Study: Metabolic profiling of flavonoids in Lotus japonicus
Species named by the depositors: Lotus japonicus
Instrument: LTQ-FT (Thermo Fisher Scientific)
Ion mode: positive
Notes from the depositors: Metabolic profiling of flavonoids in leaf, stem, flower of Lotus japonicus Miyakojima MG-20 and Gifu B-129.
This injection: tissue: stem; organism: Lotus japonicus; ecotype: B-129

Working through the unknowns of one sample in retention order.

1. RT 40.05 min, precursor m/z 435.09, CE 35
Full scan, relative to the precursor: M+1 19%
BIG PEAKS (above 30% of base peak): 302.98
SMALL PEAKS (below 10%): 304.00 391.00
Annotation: Best ion formula, uncertain: C20H19O11+. A better scan would help confirm this.

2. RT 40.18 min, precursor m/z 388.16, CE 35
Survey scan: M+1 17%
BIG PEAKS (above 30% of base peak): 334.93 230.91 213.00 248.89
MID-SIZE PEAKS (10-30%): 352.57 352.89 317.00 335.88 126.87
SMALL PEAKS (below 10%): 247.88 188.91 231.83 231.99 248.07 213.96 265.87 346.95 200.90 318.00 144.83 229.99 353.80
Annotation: Best ion formula, uncertain: C17H26NO9+. This spectrum alone may not be enough to confirm it.

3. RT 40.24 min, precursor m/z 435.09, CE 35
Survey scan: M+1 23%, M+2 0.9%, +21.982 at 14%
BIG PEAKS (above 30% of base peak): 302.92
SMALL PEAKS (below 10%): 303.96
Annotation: Best ion formula, uncertain: C20H19O11+. A better scan would help confirm this.

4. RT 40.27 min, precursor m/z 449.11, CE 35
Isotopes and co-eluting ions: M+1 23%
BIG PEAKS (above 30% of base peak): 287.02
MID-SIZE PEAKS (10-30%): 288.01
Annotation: Best ion formula, uncertain: C21H21O11+. A better scan would help confirm this.

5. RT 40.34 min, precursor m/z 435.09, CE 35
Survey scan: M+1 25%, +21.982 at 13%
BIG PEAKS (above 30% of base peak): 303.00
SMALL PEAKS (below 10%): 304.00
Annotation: Best ion formula, uncertain: C20H19O11+. A better scan would help confirm this.

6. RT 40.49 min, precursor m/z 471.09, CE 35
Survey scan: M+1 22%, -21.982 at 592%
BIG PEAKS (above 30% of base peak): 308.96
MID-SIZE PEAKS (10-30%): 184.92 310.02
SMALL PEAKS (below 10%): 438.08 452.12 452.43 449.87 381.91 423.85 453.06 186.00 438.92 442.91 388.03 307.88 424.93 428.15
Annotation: Tentatively Luteolin-7-glucoside, O=c1cc(-c2ccc(O)c(O)c2)oc2cc(OC3OC(CO)C(O)C(O)C3O)cc(O)c12 or a related isomer (C21H20O11, [M+Na]+). Another ion of the same compound would help confirm this.

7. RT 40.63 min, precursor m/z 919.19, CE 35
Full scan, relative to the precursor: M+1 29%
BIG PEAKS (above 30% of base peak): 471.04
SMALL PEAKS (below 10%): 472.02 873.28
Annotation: Tentatively Luteolin-7-glucoside, O=c1cc(-c2ccc(O)c(O)c2)oc2cc(OC3OC(CO)C(O)C(O)C3O)cc(O)c12 or a related isomer (C21H20O11, [2M+Na]+). Another ion of the same compound would help confirm this.

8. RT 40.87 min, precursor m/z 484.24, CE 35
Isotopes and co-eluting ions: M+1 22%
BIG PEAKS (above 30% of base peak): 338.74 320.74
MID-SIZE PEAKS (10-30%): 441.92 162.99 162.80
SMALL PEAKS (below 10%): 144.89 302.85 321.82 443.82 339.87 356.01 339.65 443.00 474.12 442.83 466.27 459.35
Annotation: Best ion formula, uncertain: C20H38NO12+. This spectrum alone may not be enough to confirm it.
